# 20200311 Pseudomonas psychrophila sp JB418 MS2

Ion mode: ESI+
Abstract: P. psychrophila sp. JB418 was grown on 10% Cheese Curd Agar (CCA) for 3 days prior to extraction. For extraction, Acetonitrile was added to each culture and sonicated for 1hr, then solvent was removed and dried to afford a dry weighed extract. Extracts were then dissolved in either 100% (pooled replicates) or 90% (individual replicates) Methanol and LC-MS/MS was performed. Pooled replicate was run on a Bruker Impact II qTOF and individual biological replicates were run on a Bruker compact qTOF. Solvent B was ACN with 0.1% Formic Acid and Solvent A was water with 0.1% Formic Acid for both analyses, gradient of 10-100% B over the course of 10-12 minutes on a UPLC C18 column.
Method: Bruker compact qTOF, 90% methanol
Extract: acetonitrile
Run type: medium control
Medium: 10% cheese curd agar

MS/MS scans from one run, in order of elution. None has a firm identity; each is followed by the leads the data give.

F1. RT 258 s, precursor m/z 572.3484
'169.1344','69' = C9H17N2O+|'170.1370','10'|'195.1142','14'|'197.1274','49' = C10H17N2O2+|'217.1320','28'|'218.1335','11'
'227.1082','11'|'245.1286','29' = C14H17N2O2+|'279.1658','26' = C10H23N4O5+|'294.1817','7' = C15H24N3O3+|'342.1844','16' = C21H26O4+•|'360.1893','20'
'376.2216','43' = C20H30N3O4+|'376.2616','11'|'377.2217','26' = C24H29N2O2+|'473.2743','100' = C25H37N4O5+ (loss of C5H9NO)|'474.2718','49'|'475.2981','9'
Annotation: C30H46N5O6+; most likely C30H45N5O6 as [M+H]+. No structure assigned. This scan alone may not settle the call. Confidence 0.73.
Ranked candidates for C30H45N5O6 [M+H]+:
  CC(C)CC(NC(=O)C(Cc1ccccc1)NC(=O)C1CCCN1C(=O)C1CCCN1C(=O)C(N)C(C)C)C(=O)O, p=22%
  other, p=78%

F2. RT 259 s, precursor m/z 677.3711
'169.0981','20' = C8H13N2O2+|'183.1527','12'|'213.1240','20' = C10H17N2O3+|'217.1337','68' = C13H17N2O+|'218.1354','10'|'219.1519','27'
'245.1273','100' = C14H17N2O2+|'246.1298','9'|'247.1473','37' = C19H19+|'263.1344','21' = C9H19N4O5+|'263.1539','18' = C18H19N2+|'296.1619','9'
'316.1721','15' = C13H24N4O5+•|'318.1842','12' = C22H24NO+|'360.1946','29' = C24H26NO2+|'361.1928','16'|'381.1813','8'|'431.2465','8' = C26H31N4O2+
Annotation: Tentatively CC(NC(=O)C(NC(=O)C(N)Cc1ccccc1)C(C)C)C(=O)N1CCCC1C(=O)NC(Cc1ccccc1)C(=O)N1CCCC1C(=O)O or a related isomer (C36H48N6O7, [M+H]+). This scan alone may not settle the call. Confidence 0.66.
Ranked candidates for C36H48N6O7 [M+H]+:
  CC(NC(=O)C(NC(=O)C(N)Cc1ccccc1)C(C)C)C(=O)N1CCCC1C(=O)NC(Cc1ccccc1)C(=O)N1CCCC1C(=O)O, p=66%
  other, p=34%

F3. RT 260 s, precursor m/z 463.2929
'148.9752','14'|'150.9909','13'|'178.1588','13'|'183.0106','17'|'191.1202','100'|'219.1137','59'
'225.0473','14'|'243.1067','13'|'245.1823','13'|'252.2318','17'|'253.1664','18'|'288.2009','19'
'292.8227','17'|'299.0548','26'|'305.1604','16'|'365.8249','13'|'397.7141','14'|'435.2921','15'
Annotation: Tentative composition C24H39N4O5+. This scan alone may not settle the call. Some main peaks are unassigned, so the spectrum may be mixed.

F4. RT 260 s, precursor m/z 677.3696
'169.0986','80'|'213.1239','30' = C10H17N2O3+|'213.1488','20' = C12H21O3+|'217.1328','100' = C13H17N2O+|'218.1385','22'|'219.1536','44'
'219.1862','16' = C14H23N2+|'220.1484','27'|'245.1296','98' = C14H17N2O2+|'246.1379','27'|'247.1422','39'|'263.1368','59'
'288.1682','15'|'316.1601','27' = C12H22N5O5+|'318.1845','25' = C22H24NO+|'319.1728','15'|'360.2015','40'|'431.2288','23' = C22H31N4O5+
Annotation: Tentatively CC(NC(=O)C(NC(=O)C(N)Cc1ccccc1)C(C)C)C(=O)N1CCCC1C(=O)NC(Cc1ccccc1)C(=O)N1CCCC1C(=O)O or a related isomer (C36H48N6O7, [M+H]+). This scan alone may not settle the call. Confidence 0.66.
Ranked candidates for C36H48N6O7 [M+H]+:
  CC(NC(=O)C(NC(=O)C(N)Cc1ccccc1)C(C)C)C(=O)N1CCCC1C(=O)NC(Cc1ccccc1)C(=O)N1CCCC1C(=O)O, p=66%
  other, p=34%

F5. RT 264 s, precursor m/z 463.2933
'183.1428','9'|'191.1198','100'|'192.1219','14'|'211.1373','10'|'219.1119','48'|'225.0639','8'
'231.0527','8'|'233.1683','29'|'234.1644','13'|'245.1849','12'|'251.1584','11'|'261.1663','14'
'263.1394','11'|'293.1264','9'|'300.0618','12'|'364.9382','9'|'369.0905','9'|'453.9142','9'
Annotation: Tentative composition C24H39N4O5+.

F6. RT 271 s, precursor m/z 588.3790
'183.1468','32'|'202.0099','11' = C5H4N3O6+|'203.0863','11' = C16H11+|'211.1501','27'|'212.1424','21' = C15H18N+|'217.1348','50' = C13H17N2O+
'218.1292','14' = C12H16N3O+|'231.1690','28'|'245.1291','100' = C14H17N2O2+|'324.2221','18' = C12H30N5O5+|'358.2040','32'|'359.2188','11' = C17H31N2O6+
'437.2314','11'|'441.3121','18' = C27H41N2O3+|'443.3185','11' = C29H39N4+|'471.2968','13' = C26H39N4O4+|'471.3352','11'|'562.0078','12'
Annotation: Tentative composition C31H50N5O6+. This scan alone may not settle the call. Confidence 0.80.
Ranked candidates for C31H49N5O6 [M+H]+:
  CCC(C)C(NC(=O)C(NC(=O)C1CCCN1C(=O)C(N)Cc1ccccc1)C(C)CC)C(=O)NC(C(=O)O)C(C)C, p=6%
  CCC(C)C(NC(=O)C1CCCN1C(=O)C(N)Cc1ccccc1)C(=O)NC(CC(C)C)C(=O)NC(C(=O)O)C(C)C, p=5%
  CCC(C)C(NC(=O)C1CCCN1C(=O)C(N)Cc1ccccc1)C(=O)NC(C(=O)NC(CC(C)C)C(=O)O)C(C)C (in silico), p=3%
  other, p=86%

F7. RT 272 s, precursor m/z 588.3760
'183.1479','60'|'199.1774','17'|'199.2397','8'|'211.1438','63' = C11H19N2O2+|'217.1323','73'|'218.1414','9'
'227.1703','16'|'228.1852','15'|'231.1720','26' = C14H21N3+•|'245.1300','100'|'246.1386','23' = C19H18+•|'296.2611','10'
'324.2309','10' = C22H30NO+|'340.1999','10'|'358.2141','63'|'441.3074','15' = C22H41N4O5+|'443.2961','8'|'471.2914','14'
Annotation: Composition C31H50N5O6+; not identified further. Class: Polypeptides. Confidence 1.00.

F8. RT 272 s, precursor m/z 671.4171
'146.0629','7'|'183.1615','12'|'188.0713','10' = C11H10NO2+|'195.1079','8' = C5H15N4O4+|'207.1172','9' = C16H15+|'212.1015','9'
'263.1332','10' = C9H19N4O5+|'279.1713','17' = C15H23N2O3+|'296.1902','8'|'326.1832','8' = C14H24N5O4+|'360.1858','11' = C14H26N5O6+|'373.7490','7'
'376.2381','29' = C24H30N3O+|'377.2155','17'|'385.2450','7' = C18H33N4O5+|'473.2759','100' = C25H37N4O5+|'474.2841','28' = C27H40NO6+|'475.2653','9' = C23H35N6O5+
Annotation: Tentatively CC(C)CC(NC(=O)C(Cc1ccccc1)NC(=O)C1CCCN1C(=O)C1CCCN1C(=O)C(NC(=O)C(N)C(C)C)C(C)C)C(=O)O or a related isomer (C35H54N6O7, [M+H]+). Class: Polypeptides. This scan alone may not settle the call. Confidence 0.51.
Ranked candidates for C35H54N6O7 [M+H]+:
  CC(C)CC(NC(=O)C(Cc1ccccc1)NC(=O)C1CCCN1C(=O)C1CCCN1C(=O)C(NC(=O)C(N)C(C)C)C(C)C)C(=O)O, p=51%
  CCC(C)C(NC(=O)C(Cc1ccccc1)NC(=O)C1CCCN1C(=O)C1CCCN1C(=O)C(NC(=O)C(N)C(C)C)C(C)C)C(=O)O (in silico), p=4%
  other, p=45%

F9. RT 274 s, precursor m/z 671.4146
'171.1485','7' = C9H19N2O+|'181.1317','4'|'188.0726','4'|'195.1128','6' = C10H15N2O2+|'199.1490','5' = C15H19+|'217.1365','10'
'245.1319','12' = C19H17+|'246.1373','4'|'279.1730','6'|'342.1870','9' = C24H24NO+|'357.1854','4'|'360.1934','7'
'376.2249','26'|'377.2210','10' = C24H29N2O2+|'473.2747','100'|'474.2812','41'|'474.3440','9'|'475.2849','8'
Annotation: Tentatively CC(C)CC(NC(=O)C(Cc1ccccc1)NC(=O)C1CCCN1C(=O)C1CCCN1C(=O)C(NC(=O)C(N)C(C)C)C(C)C)C(=O)O or a related isomer (C35H54N6O7, [M+H]+). Class: Polypeptides. Confidence 0.55.
Ranked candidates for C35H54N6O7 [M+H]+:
  CC(C)CC(NC(=O)C(Cc1ccccc1)NC(=O)C1CCCN1C(=O)C1CCCN1C(=O)C(NC(=O)C(N)C(C)C)C(C)C)C(=O)O, p=55%
  CCC(C)C(NC(=O)C(Cc1ccccc1)NC(=O)C1CCCN1C(=O)C1CCCN1C(=O)C(NC(=O)C(N)C(C)C)C(C)C)C(=O)O (in silico), p=5%
  other, p=40%

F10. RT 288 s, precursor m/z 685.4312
'183.1495','66' = C10H19N2O+|'199.1844','13'|'211.1436','100' = C11H19N2O2+|'212.1492','18'|'217.1334','37' = C13H17N2O+|'227.1694','10'
'231.1702','30' = C11H23N2O3+|'245.1280','55' = C14H17N2O2+|'246.1359','9'|'324.2242','40' = C12H30N5O5+|'325.2273','9'|'342.1805','30' = C19H24N3O3+
'343.1895','11'|'371.1845','21'|'404.7203','9'|'406.7143','9'|'441.3059','51'|'455.2668','26' = C25H35N4O4+
Annotation: Tentatively CCC(C)C(NC(=O)C(NC(=O)C1CCCN1C(=O)C(Cc1ccccc1)NC(=O)C1CCCN1)C(C)CC)C(=O)NC(C(=O)O)C(C)C or a related isomer (C36H56N6O7, [M+H]+). Class: Polypeptides. Confidence 0.52.
Ranked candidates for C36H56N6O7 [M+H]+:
  CCC(C)C(NC(=O)C(NC(=O)C1CCCN1C(=O)C(Cc1ccccc1)NC(=O)C1CCCN1)C(C)CC)C(=O)NC(C(=O)O)C(C)C, p=15%
  other, p=85%

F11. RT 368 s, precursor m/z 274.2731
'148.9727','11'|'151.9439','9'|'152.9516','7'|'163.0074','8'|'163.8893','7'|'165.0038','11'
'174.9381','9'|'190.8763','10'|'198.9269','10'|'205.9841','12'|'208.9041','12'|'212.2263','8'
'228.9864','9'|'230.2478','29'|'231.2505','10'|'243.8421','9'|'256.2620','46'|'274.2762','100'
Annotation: Precursor loses H2O to 256.2620. Formula candidates: C16H36NO2+ (score 0.20, explains 19%).

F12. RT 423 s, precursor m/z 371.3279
'148.0589','5'|'160.0226','5'|'188.8792','5'|'193.1957','5' = C14H25+|'201.8746','6'|'208.8757','5'
'211.2048','13' = C14H27O+|'216.8642','4'|'218.8681','10'|'219.8699','5'|'232.9678','5'|'236.8749','14'
'239.2471','5' = C15H31N2+|'254.8838','5'|'268.2618','100' = C17H34NO+|'268.3226','6'|'269.2659','21'|'270.2741','5'
Annotation: Tentative composition C21H43N2O3+. Confidence 0.57.

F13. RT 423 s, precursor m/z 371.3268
'148.0453','7'|'171.1254','10'|'179.9930','11'|'181.0042','8'|'190.8734','10'|'195.0758','9'
'201.8661','7'|'202.8679','12'|'207.8987','8'|'218.8703','21'|'221.0449','9'|'228.8949','7'
'233.8958','8'|'236.8768','11'|'240.9454','8'|'268.2629','100' = C17H34NO+|'269.2625','19'|'292.8140','7'
Annotation: Tentative composition C21H43N2O3+. Confidence 0.73.

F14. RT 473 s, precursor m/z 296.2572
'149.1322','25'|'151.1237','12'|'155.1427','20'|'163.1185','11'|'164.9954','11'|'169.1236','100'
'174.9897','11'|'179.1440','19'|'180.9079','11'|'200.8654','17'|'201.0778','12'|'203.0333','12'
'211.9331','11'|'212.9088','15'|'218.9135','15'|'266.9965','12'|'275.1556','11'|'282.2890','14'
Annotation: Tentative composition C18H34NO2+. Some main peaks are unassigned, so the spectrum may be mixed.

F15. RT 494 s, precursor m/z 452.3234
'145.1250','27'|'155.0712','100' = C8H11O3+|'155.1007','9'|'157.0861','27' = C8H13O3+|'163.1369','25'|'173.0897','19'
'217.1035','10'|'223.0034','8'|'255.1708','10'|'278.8747','8'|'287.9204','8'|'307.7968','8'
'312.8037','8'|'317.1912','10'|'318.2063','11'|'319.2021','11'|'347.1871','8'|'348.7674','8'
Annotation: Tentative composition C22H46NO8+. Confidence 0.70.
Ranked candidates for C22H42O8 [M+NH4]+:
  CCCCCCCCCCCC(=O)OCC(O)C1OCC(OCCO)C1OCCO, p=46%
  Bis[2-(2-butoxyethoxy)ethyl] hexandioate, CCCCOCCOCCOC(=O)CCCCC(=O)OCCOCCOCCCC, p=8%
  other, p=46%

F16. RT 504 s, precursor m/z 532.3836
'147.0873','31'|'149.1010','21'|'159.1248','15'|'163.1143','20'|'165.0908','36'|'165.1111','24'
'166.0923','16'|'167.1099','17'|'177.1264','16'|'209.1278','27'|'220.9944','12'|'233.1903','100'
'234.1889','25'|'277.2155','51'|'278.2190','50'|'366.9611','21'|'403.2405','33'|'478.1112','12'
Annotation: Tentative composition C28H54NO8+.

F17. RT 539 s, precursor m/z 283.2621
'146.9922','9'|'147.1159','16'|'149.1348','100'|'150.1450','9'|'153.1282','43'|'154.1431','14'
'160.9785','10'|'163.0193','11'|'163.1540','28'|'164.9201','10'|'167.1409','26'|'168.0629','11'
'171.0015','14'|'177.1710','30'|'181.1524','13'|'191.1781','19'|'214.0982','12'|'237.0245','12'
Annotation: Tentative composition C18H35O2+. This scan alone may not settle the call. Some main peaks are unassigned, so the spectrum may be mixed.

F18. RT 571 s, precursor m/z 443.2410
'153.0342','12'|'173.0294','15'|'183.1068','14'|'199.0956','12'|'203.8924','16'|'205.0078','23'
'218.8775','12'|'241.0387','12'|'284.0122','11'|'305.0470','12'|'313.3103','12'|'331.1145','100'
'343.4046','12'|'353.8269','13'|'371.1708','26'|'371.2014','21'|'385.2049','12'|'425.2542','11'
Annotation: Tentative composition C24H36NaO6+. Some main peaks are unassigned, so the spectrum may be mixed.

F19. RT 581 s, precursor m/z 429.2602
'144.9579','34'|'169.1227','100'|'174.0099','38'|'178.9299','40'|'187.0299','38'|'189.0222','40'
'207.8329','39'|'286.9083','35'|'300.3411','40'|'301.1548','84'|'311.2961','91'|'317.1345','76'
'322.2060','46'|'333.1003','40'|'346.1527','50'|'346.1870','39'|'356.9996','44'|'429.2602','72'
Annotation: Tentative composition C24H38NaO5+. Another ion of the same compound would help confirm this.

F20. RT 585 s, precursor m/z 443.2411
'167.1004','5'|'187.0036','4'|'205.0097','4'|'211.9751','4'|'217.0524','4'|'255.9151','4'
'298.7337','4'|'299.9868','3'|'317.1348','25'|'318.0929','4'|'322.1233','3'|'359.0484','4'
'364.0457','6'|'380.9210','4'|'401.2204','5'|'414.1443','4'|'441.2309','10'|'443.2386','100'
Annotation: Tentative composition C24H36NaO6+. This scan alone may not settle the call.

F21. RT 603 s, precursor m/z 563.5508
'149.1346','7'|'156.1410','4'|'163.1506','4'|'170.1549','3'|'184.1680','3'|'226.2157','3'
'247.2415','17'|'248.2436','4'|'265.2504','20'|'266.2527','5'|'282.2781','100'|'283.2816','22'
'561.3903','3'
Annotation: Possibly a dimer of the ion at 282.2781. Formula candidates: C36H71N2O2+ (score 0.31, explains 37%).

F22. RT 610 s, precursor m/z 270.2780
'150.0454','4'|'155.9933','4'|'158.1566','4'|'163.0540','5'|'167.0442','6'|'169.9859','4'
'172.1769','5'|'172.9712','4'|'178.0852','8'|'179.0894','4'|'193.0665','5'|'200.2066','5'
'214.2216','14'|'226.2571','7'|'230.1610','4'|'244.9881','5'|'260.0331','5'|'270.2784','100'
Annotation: Tentative composition C17H36NO+. This scan alone may not settle the call.

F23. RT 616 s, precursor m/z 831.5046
'301.1393','19' = C16H22NaO4+|'302.1460','3'|'427.2440','100'|'428.2503','26'|'429.2477','5'
Annotation: Tentative composition C48H72NaO10+. This scan alone may not settle the call. Confidence 0.90.

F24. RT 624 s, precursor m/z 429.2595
'145.0111','7' = C3H6NaO5+|'167.1060','34' = C10H15O2+|'169.1237','11'|'171.0054','7'|'186.0201','5'|'189.0162','41' = C8H6NaO4+
'301.1366','28'|'301.1926','6'|'302.1591','6'|'311.2926','16'|'312.2883','5'|'315.1182','100' = C16H20NaO5+
'316.1312','29'|'317.1374','43' = C16H22NaO5+|'318.1329','16'|'319.1352','5'|'427.2449','63'|'429.2620','39' = precursor
Annotation: Tentative composition C24H38NaO5+. This scan alone may not settle the call. Confidence 0.80.

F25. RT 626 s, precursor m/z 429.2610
'152.0108','6'|'167.1063','67' = C10H15O2+|'167.1321','9'|'171.0054','14'|'172.0100','7'|'185.1115','5'
'189.0185','49'|'198.8972','8'|'300.1438','6'|'301.1393','23' = C16H22NaO4+|'311.2944','27'|'313.8414','6'
'315.1216','100' = C16H20NaO5+|'316.1260','48'|'317.1337','31' = C16H22NaO5+|'317.1791','11'|'321.2392','6' = C18H34NaO3+|'427.2500','82'
Annotation: Tentative composition C24H38NaO5+. Confidence 0.66.
